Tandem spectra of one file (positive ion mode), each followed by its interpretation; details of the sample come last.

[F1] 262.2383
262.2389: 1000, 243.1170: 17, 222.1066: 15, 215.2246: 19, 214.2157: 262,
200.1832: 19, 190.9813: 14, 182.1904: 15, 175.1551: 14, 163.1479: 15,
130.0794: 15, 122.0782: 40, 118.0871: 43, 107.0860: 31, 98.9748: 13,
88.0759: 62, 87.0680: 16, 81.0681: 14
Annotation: Ion formula probably C14H32NO3+. This scan alone may not settle the call. tR 3.3 min.

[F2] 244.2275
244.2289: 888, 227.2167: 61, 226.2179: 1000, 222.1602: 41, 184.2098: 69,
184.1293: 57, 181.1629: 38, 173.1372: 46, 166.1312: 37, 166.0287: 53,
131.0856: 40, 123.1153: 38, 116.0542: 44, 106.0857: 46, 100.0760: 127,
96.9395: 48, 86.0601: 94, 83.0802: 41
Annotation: Ion formula probably C14H30NO2+. Another ion of the same compound would help confirm this. Confidence 0.58. tR 3.3 min.
Peak formulas, by exact mass: 244.2289 = C14H30NO2+ (precursor); 226.2179 = C14H28NO+; 106.0857 = C4H12NO2+; 100.0760 = C5H10NO+; 86.0601 = C4H8NO+

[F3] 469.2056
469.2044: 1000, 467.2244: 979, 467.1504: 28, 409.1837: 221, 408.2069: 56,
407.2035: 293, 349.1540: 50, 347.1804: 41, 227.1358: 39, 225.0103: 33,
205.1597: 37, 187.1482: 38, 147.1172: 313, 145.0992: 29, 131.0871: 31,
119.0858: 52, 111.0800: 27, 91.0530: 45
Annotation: Losses from the precursor: C2H4O2 to 409.1837. Low-mass fragments fit 147.1172 C11H15+, 119.0858 C9H11+. tR 3.4 min.

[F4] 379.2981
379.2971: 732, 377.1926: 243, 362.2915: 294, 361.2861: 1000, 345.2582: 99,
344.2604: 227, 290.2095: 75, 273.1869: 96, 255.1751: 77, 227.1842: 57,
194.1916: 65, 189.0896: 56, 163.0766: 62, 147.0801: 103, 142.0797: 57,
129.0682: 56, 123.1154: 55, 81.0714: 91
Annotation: Ion formula probably C22H39N2O3+. This scan alone may not settle the call. Confidence 0.75. tR 3.5 min.
Peak formulas, by exact mass: 379.2971 = C22H39N2O3+ (precursor); 361.2861 = C22H37N2O2+; 344.2604 = C22H34NO2+; 194.1916 = C13H24N+; 163.0766 = C10H11O2+; 147.0801 = C10H11O+

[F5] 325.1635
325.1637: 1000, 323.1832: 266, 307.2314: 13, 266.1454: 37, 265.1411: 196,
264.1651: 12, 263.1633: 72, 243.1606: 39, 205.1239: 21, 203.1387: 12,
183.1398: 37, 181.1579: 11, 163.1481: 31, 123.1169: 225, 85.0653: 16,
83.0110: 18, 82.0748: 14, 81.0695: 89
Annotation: Likely formula C15H26O6 ([M+Na]+, ion C15H26NaO6+). Confidence 0.98. tR 3.5 min.
Chance of each structure for C15H26O6 [M+Na]+: 2,2-bis(acetyloxymethyl)heptyl acetate, CCCCCC(COC(C)=O)(COC(C)=O)COC(C)=O 0.08; (3,6-diacetyloxy-2,4-dimethylheptyl) acetate, CC(=O)OCC(C)C(OC(C)=O)C(C)CC(C)OC(C)=O 0.08; none of these 0.84
Peak formulas, by exact mass: 325.1637 = C15H26NaO6+ (precursor); 265.1411 = C13H22NaO4+; 263.1633 = C14H24NaO3+; 243.1606 = C13H23O4+; 163.1481 = C12H19+; 123.1169 = C9H15+; 85.0653 = C5H9O+; 83.0110 = C2H4NaO2+; 81.0695 = C6H9+

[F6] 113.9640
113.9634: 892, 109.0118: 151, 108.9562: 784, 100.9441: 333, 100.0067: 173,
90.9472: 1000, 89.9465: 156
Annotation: Likely inorganic or metal-containing ion. Confidence 0.80. tR 3.5 min.

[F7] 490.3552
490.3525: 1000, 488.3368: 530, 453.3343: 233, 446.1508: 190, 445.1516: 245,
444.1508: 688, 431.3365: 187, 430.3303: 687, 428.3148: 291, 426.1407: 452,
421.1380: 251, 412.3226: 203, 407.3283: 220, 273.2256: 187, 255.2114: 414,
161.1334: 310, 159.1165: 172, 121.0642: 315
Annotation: Ion formula probably C29H48NO5+. tR 3.5 min.

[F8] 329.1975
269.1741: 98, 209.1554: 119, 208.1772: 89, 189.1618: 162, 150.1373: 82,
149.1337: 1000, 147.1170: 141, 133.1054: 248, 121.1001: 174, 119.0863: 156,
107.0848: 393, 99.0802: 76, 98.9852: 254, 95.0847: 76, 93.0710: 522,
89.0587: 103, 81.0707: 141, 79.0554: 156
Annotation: Likely formula C17H28O6 ([M+H]+, ion C17H29O6+). Class: Carboxylic acids and derivatives. This scan alone may not settle the call. Confidence 0.84. tR 3.5 min.
Peak formulas, by exact mass: 149.1337 = C11H17+; 147.1170 = C11H15+; 119.0863 = C9H11+; 99.0802 = C6H11O+; 93.0710 = C7H9+; 81.0707 = C6H9+; 79.0554 = C6H7+

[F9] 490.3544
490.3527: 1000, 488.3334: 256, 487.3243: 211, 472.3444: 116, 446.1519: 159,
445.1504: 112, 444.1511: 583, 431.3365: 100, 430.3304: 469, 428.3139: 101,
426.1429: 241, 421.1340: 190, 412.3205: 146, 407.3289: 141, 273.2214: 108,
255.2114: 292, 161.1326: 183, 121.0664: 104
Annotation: Ion formula probably C29H48NO5+. tR 3.6 min.

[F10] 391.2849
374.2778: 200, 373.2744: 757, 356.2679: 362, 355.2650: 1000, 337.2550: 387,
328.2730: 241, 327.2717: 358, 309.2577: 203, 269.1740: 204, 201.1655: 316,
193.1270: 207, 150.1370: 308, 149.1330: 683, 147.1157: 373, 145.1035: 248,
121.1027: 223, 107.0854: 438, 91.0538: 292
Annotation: The ion is C24H39O4+. This scan alone may not settle the call. tR 3.6 min.

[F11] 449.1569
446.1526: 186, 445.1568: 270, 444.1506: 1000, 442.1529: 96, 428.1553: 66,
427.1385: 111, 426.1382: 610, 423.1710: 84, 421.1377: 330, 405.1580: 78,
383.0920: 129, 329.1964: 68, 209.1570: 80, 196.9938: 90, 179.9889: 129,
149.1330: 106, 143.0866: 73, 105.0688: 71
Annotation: Low-mass fragments fit 149.1330 C11H17+, 143.0866 C11H11+. tR 3.6 min.

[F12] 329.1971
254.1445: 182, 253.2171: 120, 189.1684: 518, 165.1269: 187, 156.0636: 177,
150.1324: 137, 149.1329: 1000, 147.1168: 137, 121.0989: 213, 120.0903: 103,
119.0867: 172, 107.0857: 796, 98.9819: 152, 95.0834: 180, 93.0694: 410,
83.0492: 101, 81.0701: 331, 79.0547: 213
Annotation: Likely formula C17H28O6 ([M+H]+, ion C17H29O6+). Class: Carboxylic acids and derivatives. This scan alone may not settle the call. Confidence 0.84. tR 3.6 min.
Peak formulas, by exact mass: 165.1269 = C11H17O+; 149.1329 = C11H17+; 147.1168 = C11H15+; 119.0867 = C9H11+; 107.0857 = C8H11+; 93.0694 = C7H9+; 83.0492 = C5H7O+; 81.0701 = C6H9+; 79.0547 = C6H7+

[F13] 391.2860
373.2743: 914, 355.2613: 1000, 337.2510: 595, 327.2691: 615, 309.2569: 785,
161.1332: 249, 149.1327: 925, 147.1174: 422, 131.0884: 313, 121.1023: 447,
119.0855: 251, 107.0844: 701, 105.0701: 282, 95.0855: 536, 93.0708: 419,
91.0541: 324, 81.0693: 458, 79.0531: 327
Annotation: Likely formula C24H38O4 ([M+H]+, ion C24H39O4+). tR 3.6 min.

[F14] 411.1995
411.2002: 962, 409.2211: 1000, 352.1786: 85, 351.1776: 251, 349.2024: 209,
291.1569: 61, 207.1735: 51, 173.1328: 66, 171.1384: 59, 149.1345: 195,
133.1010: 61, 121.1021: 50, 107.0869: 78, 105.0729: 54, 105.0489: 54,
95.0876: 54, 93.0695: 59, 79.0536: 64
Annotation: The ion is C19H32NaO8+. This scan alone may not settle the call. tR 3.6 min.

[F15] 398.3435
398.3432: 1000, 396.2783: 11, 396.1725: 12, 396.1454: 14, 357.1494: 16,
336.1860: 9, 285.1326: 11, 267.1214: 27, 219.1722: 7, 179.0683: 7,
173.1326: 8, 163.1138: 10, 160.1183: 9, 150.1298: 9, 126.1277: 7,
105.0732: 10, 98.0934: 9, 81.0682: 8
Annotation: Ion formula probably C27H44NO+. This scan alone may not settle the call. tR 3.6 min.

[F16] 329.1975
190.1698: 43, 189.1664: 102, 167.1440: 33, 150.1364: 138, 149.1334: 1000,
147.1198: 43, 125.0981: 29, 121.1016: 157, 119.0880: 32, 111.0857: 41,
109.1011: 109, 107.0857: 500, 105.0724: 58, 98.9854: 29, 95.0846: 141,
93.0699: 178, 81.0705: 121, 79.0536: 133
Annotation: Likely formula C17H28O6 ([M+H]+, ion C17H29O6+). Class: Carboxylic acids and derivatives. Confidence 0.86. tR 3.6 min.
Peak formulas, by exact mass: 149.1334 = C11H17+; 121.1016 = C9H13+; 109.1011 = C8H13+; 107.0857 = C8H11+; 93.0699 = C7H9+; 81.0705 = C6H9+; 79.0536 = C6H7+

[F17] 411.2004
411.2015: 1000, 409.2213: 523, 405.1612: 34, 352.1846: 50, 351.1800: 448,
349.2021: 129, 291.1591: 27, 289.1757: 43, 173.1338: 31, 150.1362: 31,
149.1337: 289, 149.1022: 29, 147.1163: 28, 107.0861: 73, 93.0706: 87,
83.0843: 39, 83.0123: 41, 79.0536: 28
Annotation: Likely formula C19H32O8 ([M+Na]+, ion C19H32NaO8+). This scan alone may not settle the call. Confidence 0.84. tR 3.6 min.
Peak formulas, by exact mass: 411.2015 = C19H32NaO8+ (precursor); 291.1591 = C17H23O4+; 173.1338 = C13H17+; 149.1337 = C11H17+; 147.1163 = C11H15+; 107.0861 = C8H11+; 93.0706 = C7H9+; 83.0123 = C4H3O2+; 79.0536 = C6H7+

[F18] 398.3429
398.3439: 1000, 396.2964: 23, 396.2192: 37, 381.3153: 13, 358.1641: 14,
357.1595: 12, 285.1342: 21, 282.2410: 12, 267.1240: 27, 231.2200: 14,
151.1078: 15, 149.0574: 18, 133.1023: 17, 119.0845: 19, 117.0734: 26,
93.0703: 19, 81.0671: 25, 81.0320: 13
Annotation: Ion formula probably C27H44NO+. tR 3.6 min.

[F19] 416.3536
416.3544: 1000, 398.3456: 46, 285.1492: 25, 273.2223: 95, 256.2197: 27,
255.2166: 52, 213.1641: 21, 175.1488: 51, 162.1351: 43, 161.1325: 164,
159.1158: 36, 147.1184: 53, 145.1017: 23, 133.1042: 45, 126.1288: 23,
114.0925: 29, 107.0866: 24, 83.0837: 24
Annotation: Tentatively Tomatidine, CC1CCC2(NC1)OC1CC3C4CCC5CC(O)CCC5(C)C4CCC3(C)C1C2C (C27H45NO2, [M+H]+). Class: Steroids and steroid derivatives. Confidence 0.58. tR 3.6 min.
Chance of each structure for C27H45NO2 [M+H]+: Tomatidine, CC1CCC2(NC1)OC1CC3C4CCC5CC(O)CCC5(C)C4CCC3(C)C1C2C 0.58; C=C(CN)CCC1OC2CC3C4CCC5CC(O)CCC5(C)C4CCC3(C)C2C1C 0.07; CC1C2C(CC3C4CCC5CC(O)CCC5(C)C4CCC32C)OC12CCCCN2C 0.06; none of these 0.29
Peak formulas, by exact mass: 416.3544 = C27H46NO2+ (precursor); 273.2223 = C19H29O+; 256.2197 = C19H28+•; 213.1641 = C16H21+; 175.1488 = C13H19+; 161.1325 = C12H17+; 145.1017 = C11H13+; 126.1288 = C8H16N+; 114.0925 = C6H12NO+; 107.0866 = C8H11+

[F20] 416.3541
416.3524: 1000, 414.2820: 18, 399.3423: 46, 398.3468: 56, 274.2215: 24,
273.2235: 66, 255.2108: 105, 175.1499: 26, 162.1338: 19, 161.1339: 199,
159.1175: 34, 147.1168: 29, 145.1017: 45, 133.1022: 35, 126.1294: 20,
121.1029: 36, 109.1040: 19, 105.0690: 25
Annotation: The ion is C27H46NO2+. This scan alone may not settle the call. tR 3.6 min.

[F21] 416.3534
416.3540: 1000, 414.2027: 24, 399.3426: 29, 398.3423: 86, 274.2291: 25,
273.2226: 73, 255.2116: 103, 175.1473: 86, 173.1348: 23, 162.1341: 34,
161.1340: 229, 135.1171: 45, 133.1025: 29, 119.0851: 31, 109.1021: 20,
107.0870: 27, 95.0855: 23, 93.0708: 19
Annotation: The ion is C27H46NO2+. tR 3.6 min.

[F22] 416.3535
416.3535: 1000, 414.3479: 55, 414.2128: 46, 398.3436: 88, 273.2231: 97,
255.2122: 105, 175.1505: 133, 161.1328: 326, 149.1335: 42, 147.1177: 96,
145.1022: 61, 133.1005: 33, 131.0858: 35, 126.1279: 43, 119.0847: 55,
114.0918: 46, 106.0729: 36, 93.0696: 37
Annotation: Tentatively Tomatidine, CC1CCC2(NC1)OC1CC3C4CCC5CC(O)CCC5(C)C4CCC3(C)C1C2C (C27H45NO2, [M+H]+). Class: Steroids and steroid derivatives. Confidence 0.58. tR 3.6 min.
Chance of each structure for C27H45NO2 [M+H]+: Tomatidine, CC1CCC2(NC1)OC1CC3C4CCC5CC(O)CCC5(C)C4CCC3(C)C1C2C 0.58; Teinemine, CC1CCC(C(C)C2C(O)CC3C4CC=C5CC(O)CCC5(C)C4CCC32C)NC1 0.04; none of these 0.38
Peak formulas, by exact mass: 416.3535 = C27H46NO2+ (precursor); 398.3436 = C27H44NO+; 273.2231 = C19H29O+; 255.2122 = C19H27+; 161.1328 = C12H17+; 149.1335 = C11H17+; 147.1177 = C11H15+; 145.1022 = C11H13+; 131.0858 = C10H11+; 126.1279 = C8H16N+; 114.0918 = C6H12NO+; 93.0696 = C7H9+

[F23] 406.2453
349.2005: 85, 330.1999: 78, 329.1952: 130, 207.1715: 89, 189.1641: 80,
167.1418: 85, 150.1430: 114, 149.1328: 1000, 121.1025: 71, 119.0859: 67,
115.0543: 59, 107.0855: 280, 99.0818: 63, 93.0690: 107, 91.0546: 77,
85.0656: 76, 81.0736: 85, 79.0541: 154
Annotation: Ion formula probably C19H36NO8+. Confidence 0.57. tR 3.6 min.
Peak formulas, by exact mass: 189.1641 = C14H21+; 149.1328 = C11H17+; 119.0859 = C9H11+; 115.0543 = C9H7+; 107.0855 = C8H11+; 91.0546 = C7H7+; 85.0656 = C5H9O+; 79.0541 = C6H7+

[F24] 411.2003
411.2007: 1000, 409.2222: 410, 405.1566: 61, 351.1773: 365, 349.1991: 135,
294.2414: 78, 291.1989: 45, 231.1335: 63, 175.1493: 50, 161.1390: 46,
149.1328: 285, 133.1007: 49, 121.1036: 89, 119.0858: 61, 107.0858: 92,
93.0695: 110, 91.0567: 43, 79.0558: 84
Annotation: Likely formula C19H32O8 ([M+Na]+, ion C19H32NaO8+). Confidence 0.83. tR 3.7 min.
Peak formulas, by exact mass: 411.2007 = C19H32NaO8+ (precursor); 351.1773 = C17H28NaO6+; 349.1991 = C18H30NaO5+; 175.1493 = C13H19+; 149.1328 = C11H17+; 133.1007 = C10H13+; 119.0858 = C9H11+; 107.0858 = C8H11+; 93.0695 = C7H9+

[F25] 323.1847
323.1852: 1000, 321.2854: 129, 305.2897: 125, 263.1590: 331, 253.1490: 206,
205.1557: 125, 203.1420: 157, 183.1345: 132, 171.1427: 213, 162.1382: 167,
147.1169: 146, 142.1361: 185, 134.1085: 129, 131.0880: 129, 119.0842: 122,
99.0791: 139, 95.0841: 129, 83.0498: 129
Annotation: Ion formula probably C16H28NaO5+. This scan alone may not settle the call. tR 3.7 min.

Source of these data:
Organism or sample type: Homo sapiens
Acquired on: maXis
Material: feces (swab extract)
Extract: 90% ethanol-water
Dataset: AMG Veg 500 09222016
